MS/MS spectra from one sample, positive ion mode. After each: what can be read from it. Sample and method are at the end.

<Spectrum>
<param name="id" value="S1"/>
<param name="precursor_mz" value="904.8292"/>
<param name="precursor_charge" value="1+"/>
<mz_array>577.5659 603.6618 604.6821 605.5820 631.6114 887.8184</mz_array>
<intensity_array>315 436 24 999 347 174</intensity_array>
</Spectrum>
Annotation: Best ion formula, uncertain: C57H110NO6+. A better scan would help confirm this. Observed at 1714 s.

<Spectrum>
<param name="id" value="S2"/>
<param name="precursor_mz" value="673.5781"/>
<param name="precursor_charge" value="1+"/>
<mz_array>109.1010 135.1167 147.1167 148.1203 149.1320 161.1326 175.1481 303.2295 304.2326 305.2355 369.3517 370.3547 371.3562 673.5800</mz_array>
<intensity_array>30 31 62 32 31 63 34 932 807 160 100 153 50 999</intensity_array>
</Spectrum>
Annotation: Best ion formula, uncertain: C45H76NaO2+. What was isolated is the M+2 isotope of that ion. Observed at 1714 s.

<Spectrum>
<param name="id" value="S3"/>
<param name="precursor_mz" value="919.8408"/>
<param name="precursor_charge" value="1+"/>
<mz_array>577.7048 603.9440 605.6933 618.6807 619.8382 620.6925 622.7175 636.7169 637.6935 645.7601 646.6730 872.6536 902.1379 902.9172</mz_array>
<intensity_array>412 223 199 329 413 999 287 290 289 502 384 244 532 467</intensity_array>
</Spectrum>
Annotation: Best ion formula, uncertain: C57H111N2O6+. Another ion of the same compound would help confirm this. Observed at 1718 s.

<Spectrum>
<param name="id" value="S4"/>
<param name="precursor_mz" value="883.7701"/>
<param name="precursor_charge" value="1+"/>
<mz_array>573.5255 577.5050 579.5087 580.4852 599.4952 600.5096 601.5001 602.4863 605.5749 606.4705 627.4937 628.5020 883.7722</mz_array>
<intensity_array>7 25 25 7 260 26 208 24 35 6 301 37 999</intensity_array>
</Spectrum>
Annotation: Best ion formula, uncertain: C55H104NaO6+. A better scan would help confirm this. Observed at 1718 s.

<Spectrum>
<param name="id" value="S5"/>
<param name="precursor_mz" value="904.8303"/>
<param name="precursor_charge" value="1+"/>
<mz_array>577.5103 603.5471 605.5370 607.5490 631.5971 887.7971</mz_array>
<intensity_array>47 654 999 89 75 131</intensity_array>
<ann>"" "" "C38H71NO4+•" "" "" ""</ann>
</Spectrum>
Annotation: Best ion formula, uncertain: C57H110NO6+. A better scan would help confirm this. Observed at 1722 s.

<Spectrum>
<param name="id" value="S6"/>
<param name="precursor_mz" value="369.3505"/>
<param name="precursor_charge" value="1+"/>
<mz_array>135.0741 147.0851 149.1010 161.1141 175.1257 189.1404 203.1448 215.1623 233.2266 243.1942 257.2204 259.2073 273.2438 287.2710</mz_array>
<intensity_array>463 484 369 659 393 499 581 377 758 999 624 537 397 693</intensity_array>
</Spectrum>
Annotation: Best ion formula, uncertain: C27H45+. A better scan would help confirm this. Some main peaks are unassigned, so the spectrum may be mixed. Observed at 1722 s.

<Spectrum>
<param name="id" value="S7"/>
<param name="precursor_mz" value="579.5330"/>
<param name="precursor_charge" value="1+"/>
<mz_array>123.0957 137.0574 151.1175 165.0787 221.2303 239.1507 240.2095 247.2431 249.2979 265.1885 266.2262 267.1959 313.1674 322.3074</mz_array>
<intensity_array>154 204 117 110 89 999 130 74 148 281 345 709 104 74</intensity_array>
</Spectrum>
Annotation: Ion formula C37H71O4+; adduct and structure open. A better scan would help confirm this. Observed at 1722 s.

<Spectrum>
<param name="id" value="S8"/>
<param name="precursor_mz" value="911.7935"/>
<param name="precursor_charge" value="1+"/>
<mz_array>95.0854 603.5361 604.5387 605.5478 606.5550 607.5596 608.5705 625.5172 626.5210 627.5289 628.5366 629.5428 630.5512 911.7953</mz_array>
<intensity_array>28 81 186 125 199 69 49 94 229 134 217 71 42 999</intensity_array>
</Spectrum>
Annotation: Ion formula C57H106NaO6+; adduct and structure open. What was isolated is the M+2 isotope of that ion. Observed at 1725 s.

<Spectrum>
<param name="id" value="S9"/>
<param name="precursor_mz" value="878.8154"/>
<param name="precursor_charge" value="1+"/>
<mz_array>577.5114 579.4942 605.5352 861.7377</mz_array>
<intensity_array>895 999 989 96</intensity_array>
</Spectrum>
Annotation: Ion formula C55H108NO6+; adduct and structure open. Observed at 1726 s.

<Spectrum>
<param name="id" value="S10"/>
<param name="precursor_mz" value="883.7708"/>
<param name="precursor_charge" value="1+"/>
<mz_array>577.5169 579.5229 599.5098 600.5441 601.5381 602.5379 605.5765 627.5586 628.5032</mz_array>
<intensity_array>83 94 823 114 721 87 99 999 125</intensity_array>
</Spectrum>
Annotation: Ion formula C55H104NaO6+; adduct and structure open. A better scan would help confirm this. Observed at 1727 s.

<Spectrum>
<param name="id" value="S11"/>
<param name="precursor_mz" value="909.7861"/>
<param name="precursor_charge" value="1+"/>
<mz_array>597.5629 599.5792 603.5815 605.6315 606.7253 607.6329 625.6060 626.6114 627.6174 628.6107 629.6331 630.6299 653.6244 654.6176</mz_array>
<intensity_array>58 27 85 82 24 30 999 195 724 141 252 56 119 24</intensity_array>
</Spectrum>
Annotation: Ion formula C57H106NaO6+; adduct and structure open. A better scan would help confirm this. Observed at 1727 s.

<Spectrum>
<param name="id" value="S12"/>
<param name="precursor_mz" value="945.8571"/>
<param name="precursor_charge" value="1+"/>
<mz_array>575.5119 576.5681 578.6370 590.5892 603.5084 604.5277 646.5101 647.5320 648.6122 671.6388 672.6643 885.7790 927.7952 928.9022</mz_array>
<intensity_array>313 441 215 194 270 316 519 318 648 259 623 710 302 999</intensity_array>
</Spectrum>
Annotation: Ion formula C59H113N2O6+; adduct and structure open. Another ion of the same compound would help confirm this. Observed at 1728 s.

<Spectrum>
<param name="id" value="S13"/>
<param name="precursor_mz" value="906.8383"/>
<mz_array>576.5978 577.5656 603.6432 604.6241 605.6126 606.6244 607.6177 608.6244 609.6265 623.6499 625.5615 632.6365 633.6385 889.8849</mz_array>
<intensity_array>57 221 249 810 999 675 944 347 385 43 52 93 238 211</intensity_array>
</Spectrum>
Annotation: Best ion formula, uncertain: C57H110NO6+. What was isolated is the M+2 isotope of that ion. Observed at 1729 s.

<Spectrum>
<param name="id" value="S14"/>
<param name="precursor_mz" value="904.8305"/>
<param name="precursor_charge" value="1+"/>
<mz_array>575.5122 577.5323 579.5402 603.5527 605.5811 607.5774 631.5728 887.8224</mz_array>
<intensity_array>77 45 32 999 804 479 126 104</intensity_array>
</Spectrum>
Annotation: Likely formula C57H106O6 ([M+NH4]+, ion C57H110NO6+). Observed at 1731 s.

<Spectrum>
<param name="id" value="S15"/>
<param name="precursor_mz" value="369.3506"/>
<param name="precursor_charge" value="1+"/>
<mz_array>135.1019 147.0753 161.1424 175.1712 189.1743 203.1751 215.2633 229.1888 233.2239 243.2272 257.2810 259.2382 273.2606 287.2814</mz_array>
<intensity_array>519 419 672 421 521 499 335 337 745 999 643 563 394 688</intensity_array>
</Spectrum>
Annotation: Best ion formula, uncertain: C27H45+. A better scan would help confirm this. Some main peaks are unassigned, so the spectrum may be mixed. Observed at 1731 s.

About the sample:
Species: Homo sapiens
Instrument: LTQ Velos ETD
Sample: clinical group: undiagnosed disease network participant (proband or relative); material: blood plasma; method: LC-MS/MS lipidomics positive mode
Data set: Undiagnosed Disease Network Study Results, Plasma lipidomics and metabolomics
